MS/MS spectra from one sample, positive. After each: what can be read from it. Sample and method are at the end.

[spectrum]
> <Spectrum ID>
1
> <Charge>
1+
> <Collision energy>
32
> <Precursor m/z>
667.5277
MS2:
(667.5286, 100) = C41H72NaO5+ (precursor)
(341.3052, 5) = C21H41O3+
(327.2309, 4) = C20H32NaO2+
(80.9480, 2)
(308.9454, 1)
-> Best ion formula, uncertain: C41H72NaO5+. Retention 1019 s.

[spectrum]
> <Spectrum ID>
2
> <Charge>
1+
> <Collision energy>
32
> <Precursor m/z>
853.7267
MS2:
(853.7272, 100) = C53H98NaO6+ (precursor)
(571.4623, 7)
(597.4784, 7)
(549.4916, 6)
(95.0858, 6) = C7H11+
(599.5032, 5)
(577.5226, 5)
(575.5021, 5)
(81.0700, 4) = C6H9+
(67.0547, 3) = C5H7+
(69.0702, 3) = C5H9+
(83.0859, 3) = C6H11+
(121.1017, 3) = C9H13+
(123.1176, 3) = C9H15+
(109.1024, 3)
(71.0856, 2) = C5H11+
(135.1174, 2) = C10H15+
(80.9480, 2)
(100.9417, 2)
(97.1010, 2) = C7H13+
(93.0702, 1) = C7H9+
-> Ion formula C53H98NaO6+; adduct and structure open. Class: Glycerolipids. Retention 1018 s.

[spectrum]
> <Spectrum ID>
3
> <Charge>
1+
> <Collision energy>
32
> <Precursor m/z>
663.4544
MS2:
(495.2662, 100) = C30H40O4P+
(551.3311, 46) = C34H48O4P+
(439.2033, 44) = C26H32O4P+
(383.1378, 44)
(607.3916, 40) = C38H56O4P+ (C4H8 lost)
(327.0760, 40)
(663.4542, 35) = C42H64O4P+ (precursor)
(57.0701, 13) = C4H9+
(302.7742, 8)
(80.9479, 6)
(539.3493, 4)
(398.2063, 4)
(91.0538, 4)
-> Likely Tris(2,4-di-tert-butylphenyl)phosphate, CC(C)(C)c1ccc(OP(=O)(Oc2ccc(C(C)(C)C)cc2C(C)(C)C)Oc2ccc(C(C)(C)C)cc2C(C)(C)C)c(C(C)(C)C)c1 or a close isomer (C42H63O4P, [M+H]+). Class: Organic phosphoric acids and derivatives. Retention 1019 s.
Possible structures for C42H63O4P [M+H]+ (probability): Tris(2,4-di-tert-butylphenyl)phosphate, CC(C)(C)c1ccc(OP(=O)(Oc2ccc(C(C)(C)C)cc2C(C)(C)C)Oc2ccc(C(C)(C)C)cc2C(C)(C)C)c(C(C)(C)C)c1, p=0.31; tris(3,5-ditert-butylphenyl) phosphate, CC(C)(C)c1cc(OP(=O)(Oc2cc(C(C)(C)C)cc(C(C)(C)C)c2)Oc2cc(C(C)(C)C)cc(C(C)(C)C)c2)cc(C(C)(C)C)c1, p=0.05; tris[2-(2,4,4-trimethylpentan-2-yl)phenyl] phosphate, CC(C)(C)CC(C)(C)c1ccccc1OP(=O)(Oc1ccccc1C(C)(C)CC(C)(C)C)Oc1ccccc1C(C)(C)CC(C)(C)C, p=0.05; other, p=0.59

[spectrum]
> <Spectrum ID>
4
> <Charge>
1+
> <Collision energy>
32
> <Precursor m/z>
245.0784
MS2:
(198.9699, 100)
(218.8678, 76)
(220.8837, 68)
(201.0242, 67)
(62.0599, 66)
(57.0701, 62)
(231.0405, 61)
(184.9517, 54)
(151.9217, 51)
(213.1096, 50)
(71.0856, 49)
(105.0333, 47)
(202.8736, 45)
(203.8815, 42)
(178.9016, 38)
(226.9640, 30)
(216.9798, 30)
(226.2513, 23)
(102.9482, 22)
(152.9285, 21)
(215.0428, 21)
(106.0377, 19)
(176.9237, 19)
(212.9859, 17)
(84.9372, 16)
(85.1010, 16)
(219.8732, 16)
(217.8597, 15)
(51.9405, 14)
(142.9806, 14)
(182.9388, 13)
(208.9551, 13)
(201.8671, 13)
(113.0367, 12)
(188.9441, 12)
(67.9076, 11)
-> Low-mass fragments fit 85.1010 C6H13+, 71.0856 C5H11+, 62.0599 C2H8NO+, 57.0701 C4H9+. No confident formula. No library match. The spectrum may be mixed. Retention 1017 s.

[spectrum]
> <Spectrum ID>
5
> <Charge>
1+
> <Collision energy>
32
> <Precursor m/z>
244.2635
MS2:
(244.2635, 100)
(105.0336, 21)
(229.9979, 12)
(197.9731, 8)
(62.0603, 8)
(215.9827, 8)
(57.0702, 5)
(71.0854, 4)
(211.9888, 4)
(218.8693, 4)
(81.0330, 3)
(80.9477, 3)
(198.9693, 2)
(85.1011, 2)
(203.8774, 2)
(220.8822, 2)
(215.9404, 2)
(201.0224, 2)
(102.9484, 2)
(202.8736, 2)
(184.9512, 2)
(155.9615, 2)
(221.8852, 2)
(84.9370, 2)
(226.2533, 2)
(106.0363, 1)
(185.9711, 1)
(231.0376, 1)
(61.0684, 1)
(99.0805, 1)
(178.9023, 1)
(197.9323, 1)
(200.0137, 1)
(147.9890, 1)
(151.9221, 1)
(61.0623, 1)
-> Likely formula C15H33NO ([M+H]+, ion C15H34NO+). Retention 1018 s.

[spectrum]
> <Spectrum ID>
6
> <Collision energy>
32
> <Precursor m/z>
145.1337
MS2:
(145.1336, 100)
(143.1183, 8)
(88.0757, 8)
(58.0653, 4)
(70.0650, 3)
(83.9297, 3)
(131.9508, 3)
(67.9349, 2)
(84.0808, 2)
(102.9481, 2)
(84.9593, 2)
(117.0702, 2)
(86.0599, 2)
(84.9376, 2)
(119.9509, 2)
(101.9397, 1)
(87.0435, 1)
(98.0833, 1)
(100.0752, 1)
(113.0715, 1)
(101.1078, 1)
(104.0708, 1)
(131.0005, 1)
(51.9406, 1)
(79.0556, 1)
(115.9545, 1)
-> Ion formula C7H17N2O+; adduct and structure open. The spectrum may be mixed. Retention 1019 s.

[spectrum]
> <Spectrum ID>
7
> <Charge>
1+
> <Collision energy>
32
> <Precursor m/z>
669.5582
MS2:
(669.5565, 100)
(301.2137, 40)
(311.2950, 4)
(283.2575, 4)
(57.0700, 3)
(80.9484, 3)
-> Low-mass fragments fit 57.0700 C4H9+. Ranked ion formulas (unconfirmed): C45H74NaO2+ (74% of fragment height). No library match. Retention 1017 s.

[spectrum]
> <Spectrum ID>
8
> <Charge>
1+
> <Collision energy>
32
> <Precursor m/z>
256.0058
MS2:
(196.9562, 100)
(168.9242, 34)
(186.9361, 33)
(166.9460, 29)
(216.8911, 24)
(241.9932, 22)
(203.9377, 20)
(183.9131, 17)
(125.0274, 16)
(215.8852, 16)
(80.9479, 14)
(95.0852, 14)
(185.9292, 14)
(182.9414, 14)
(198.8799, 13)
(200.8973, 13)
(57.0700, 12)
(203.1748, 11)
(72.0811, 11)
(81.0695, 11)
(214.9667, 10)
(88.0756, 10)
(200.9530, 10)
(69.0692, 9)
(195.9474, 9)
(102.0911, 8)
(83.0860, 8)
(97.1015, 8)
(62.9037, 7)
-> Reads as inorganic or metal-containing ion. Retention 1017 s.

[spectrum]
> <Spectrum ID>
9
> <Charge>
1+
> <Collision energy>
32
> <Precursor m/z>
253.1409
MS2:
(253.1425, 100) = C12H22NaO4+ (precursor)
(197.1173, 69) = C11H17O3+ (CH5NaO lost)
(87.0806, 31) = C5H11O+
(98.9846, 30)
(141.0547, 27) = C7H9O3+
(210.8849, 23)
(74.9373, 22)
(211.8832, 14)
(175.0060, 11)
(57.0704, 9) = C4H9+
(228.8960, 9)
(221.1160, 8) = C11H18NaO3+ (CH4O lost)
(221.0125, 7)
(179.1056, 7)
(163.0060, 7)
(92.9482, 6)
(118.9811, 6)
(123.0436, 6) = C7H7O2+
(75.9359, 5)
(97.0292, 5) = C5H5O2+
(57.9355, 4)
(85.0657, 4) = C5H9O+
(99.0802, 4) = C6H11O+
(193.8766, 4)
(90.9770, 4)
(109.1016, 4) = C8H13+
(95.0864, 4) = C7H11+
(81.0694, 3) = C6H9+
(123.1169, 3) = C9H15+
(165.0908, 3) = C10H13O2+ (C2H9NaO2 lost)
-> Best ion formula, uncertain: C12H22NaO4+. The spectrum may be mixed. Retention 1018 s.
Possible structures for C12H22O4 [M+Na]+ (probability): Dodecanedioic acid, O=C(O)CCCCCCCCCCC(=O)O, p=0.40; other, p=0.60

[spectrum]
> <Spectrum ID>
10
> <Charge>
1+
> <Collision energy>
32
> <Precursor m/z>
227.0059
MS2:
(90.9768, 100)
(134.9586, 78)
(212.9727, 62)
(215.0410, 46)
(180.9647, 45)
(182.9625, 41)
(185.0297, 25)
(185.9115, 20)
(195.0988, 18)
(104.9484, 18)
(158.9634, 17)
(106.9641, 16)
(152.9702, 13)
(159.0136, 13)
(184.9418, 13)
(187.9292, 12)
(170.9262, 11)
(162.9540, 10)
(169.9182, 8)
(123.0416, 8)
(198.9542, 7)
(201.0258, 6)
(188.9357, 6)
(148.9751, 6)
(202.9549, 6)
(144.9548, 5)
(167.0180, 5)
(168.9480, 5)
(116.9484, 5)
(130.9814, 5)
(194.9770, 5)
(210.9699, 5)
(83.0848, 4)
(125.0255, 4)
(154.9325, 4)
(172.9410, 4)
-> Reads as inorganic or metal-containing ion. The spectrum may be mixed. Retention 1018 s.

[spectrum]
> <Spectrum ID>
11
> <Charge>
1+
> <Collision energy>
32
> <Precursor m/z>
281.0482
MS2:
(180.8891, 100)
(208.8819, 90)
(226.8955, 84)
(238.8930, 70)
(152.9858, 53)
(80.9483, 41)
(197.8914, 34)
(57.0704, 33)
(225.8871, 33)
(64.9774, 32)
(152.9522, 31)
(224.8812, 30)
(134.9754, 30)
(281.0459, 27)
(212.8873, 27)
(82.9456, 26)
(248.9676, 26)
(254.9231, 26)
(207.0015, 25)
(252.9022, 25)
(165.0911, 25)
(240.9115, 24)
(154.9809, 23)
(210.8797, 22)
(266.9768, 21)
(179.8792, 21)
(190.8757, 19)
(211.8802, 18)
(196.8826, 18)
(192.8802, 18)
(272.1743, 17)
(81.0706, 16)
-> Reads as inorganic or metal-containing ion. Retention 1018 s.

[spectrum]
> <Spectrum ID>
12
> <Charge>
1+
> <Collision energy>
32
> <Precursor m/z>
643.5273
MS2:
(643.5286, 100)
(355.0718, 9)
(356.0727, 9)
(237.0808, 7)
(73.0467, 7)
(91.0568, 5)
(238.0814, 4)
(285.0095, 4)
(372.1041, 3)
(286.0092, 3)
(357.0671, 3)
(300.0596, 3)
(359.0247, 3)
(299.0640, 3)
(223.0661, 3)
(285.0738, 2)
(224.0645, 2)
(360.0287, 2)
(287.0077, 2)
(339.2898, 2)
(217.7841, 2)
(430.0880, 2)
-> Reads as siloxane background ion. Retention 1019 s.

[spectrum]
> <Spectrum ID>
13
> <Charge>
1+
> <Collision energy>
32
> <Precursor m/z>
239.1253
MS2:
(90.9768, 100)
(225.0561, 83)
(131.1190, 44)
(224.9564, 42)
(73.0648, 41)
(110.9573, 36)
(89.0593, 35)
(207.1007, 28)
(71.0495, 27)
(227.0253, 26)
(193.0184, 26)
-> Reads as metal adduct ion. A better scan would help confirm this. The spectrum may be mixed. Retention 1017 s.

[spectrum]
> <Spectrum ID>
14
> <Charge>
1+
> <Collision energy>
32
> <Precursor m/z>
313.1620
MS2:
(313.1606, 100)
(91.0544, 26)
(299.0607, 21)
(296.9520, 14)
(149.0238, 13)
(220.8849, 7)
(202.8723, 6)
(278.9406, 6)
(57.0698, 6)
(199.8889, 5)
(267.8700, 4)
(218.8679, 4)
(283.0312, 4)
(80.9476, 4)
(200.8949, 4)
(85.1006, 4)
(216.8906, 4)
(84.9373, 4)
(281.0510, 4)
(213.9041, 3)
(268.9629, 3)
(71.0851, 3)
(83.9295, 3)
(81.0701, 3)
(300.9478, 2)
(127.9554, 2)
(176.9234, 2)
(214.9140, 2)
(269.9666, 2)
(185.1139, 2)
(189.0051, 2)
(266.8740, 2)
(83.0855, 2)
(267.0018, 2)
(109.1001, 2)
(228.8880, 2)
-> Low-mass fragments fit 91.0544 C7H7+, 83.0855 C6H11+, 81.0701 C6H9+, 71.0851 C5H11+, 57.0698 C4H9+. Often a marker: 91.0544 (benzyl or tropylium); isomers are possible. No confident formula. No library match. The spectrum may be mixed. Retention 1017 s.

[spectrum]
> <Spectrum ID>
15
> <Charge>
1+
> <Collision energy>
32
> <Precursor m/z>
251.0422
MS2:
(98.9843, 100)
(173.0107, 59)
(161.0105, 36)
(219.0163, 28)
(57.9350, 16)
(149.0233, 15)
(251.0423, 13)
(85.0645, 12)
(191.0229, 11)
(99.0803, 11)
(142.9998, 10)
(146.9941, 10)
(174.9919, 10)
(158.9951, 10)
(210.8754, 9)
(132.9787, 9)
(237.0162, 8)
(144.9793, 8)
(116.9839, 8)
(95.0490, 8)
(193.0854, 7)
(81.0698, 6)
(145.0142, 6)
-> Low-mass fragments fit 99.0803 C6H11O+, 95.0490 C6H7O+, 85.0645 C5H9O+. No confident formula. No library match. The spectrum may be mixed. Retention 1020 s.

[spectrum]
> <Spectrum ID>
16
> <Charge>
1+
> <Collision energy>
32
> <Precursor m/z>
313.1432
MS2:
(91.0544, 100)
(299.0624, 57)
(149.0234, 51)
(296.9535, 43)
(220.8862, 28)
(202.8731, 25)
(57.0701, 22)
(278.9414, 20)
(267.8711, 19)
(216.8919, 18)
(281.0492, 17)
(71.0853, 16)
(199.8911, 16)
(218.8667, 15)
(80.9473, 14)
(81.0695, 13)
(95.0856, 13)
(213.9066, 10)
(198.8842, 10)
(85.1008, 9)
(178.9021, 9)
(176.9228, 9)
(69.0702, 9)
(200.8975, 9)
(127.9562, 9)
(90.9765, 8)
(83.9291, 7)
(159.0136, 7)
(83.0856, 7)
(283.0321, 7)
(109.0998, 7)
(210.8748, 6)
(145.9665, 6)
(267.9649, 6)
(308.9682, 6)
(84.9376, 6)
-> Low-mass fragments fit 95.0856 C7H11+, 91.0544 C7H7+, 85.1008 C6H13+, 83.0856 C6H11+, 81.0695 C6H9+, 71.0853 C5H11+, 69.0702 C5H9+, 57.0701 C4H9+. Often a marker: 91.0544 (benzyl or tropylium); isomers are possible. No confident formula. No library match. The spectrum may be mixed. Retention 1017 s.

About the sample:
Source: Homo sapiens
Instrument: Thermo Q Exactive HF-X Orbitrap
This injection: clinical group: low semen quality; birth outcome: Not-live birth; material: seminal plasma; seminal quality: LSQ; chromatography: Reversed phase; Acquity UPLC HSS T3 C18 (100 x 2.1mm, 1.8um)
Dataset: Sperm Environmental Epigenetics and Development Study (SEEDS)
